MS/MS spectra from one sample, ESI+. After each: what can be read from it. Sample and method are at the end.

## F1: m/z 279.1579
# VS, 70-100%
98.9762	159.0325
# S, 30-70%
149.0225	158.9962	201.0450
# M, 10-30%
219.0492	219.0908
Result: Probably not a sample metabolite as such: calcium adduct ion, CaC10H27N2O4+. RT 443 s.

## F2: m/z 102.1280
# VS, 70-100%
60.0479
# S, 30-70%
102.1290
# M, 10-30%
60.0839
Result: Tentative composition C6H16N+. Much of the strong signal is not assigned to this ion. RT 443 s.

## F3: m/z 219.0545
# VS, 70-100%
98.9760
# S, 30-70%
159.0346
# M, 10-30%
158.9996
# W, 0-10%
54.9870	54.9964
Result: Reads as metal adduct ion. RT 440 s.

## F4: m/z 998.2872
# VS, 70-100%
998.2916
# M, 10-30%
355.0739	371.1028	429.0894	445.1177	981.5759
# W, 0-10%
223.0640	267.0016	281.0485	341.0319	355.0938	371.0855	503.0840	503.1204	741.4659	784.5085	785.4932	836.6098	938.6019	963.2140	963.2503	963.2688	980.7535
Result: Reads as siloxane background ion. RT 440 s.

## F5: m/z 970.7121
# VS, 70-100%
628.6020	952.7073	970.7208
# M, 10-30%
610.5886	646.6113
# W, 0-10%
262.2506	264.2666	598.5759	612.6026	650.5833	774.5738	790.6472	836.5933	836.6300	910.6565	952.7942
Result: Tentatively the lipid Hex2Cer 42:3;O2 (C54H99NO13, [M+H]+). RT 437 s.
Peak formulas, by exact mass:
  598.5759 C37H76NO4+
  628.6020 C42H78NO2+
  646.6113 C42H80NO3+
  774.5738 C42H80NO11+
  790.6472 C52H86O5+•
  952.7073 C54H98NO12+ (loss of H2O)
  970.7208 C54H100NO13+ precursor

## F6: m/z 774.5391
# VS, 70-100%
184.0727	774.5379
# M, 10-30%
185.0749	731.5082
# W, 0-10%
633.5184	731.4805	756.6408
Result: Tentative composition C43H78NNaO7P+. This scan alone may not settle the call. RT 438 s.

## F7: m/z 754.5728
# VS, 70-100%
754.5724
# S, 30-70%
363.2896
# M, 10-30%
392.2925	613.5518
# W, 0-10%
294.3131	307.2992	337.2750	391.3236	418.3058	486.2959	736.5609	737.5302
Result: Tentatively the lipid PE O-38:4 (C43H80NO7P, [M+H]+). RT 444 s.
Peak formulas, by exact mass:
  307.2992 C21H39O+
  337.2750 C21H37O3+
  363.2896 C23H39O3+
  392.2925 C20H43NO4P+
  418.3058 C22H45NO4P+
  486.2959 C25H45NO6P+
  754.5724 C43H81NO7P+ precursor

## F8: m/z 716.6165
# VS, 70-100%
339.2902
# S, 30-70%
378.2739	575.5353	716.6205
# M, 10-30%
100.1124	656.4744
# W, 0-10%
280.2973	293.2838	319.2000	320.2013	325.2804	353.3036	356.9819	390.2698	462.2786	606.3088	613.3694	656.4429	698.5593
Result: Tentative composition C45H82NO5+. This scan alone may not settle the call. RT 442 s.
Peak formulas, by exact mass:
  293.2838 C20H37O+
  320.2013 C22H26NO+
  339.2902 C21H39O3+
  353.3036 C22H41O3+
  716.6205 C45H82NO5+ precursor

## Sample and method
Study organism: Homo sapiens
Study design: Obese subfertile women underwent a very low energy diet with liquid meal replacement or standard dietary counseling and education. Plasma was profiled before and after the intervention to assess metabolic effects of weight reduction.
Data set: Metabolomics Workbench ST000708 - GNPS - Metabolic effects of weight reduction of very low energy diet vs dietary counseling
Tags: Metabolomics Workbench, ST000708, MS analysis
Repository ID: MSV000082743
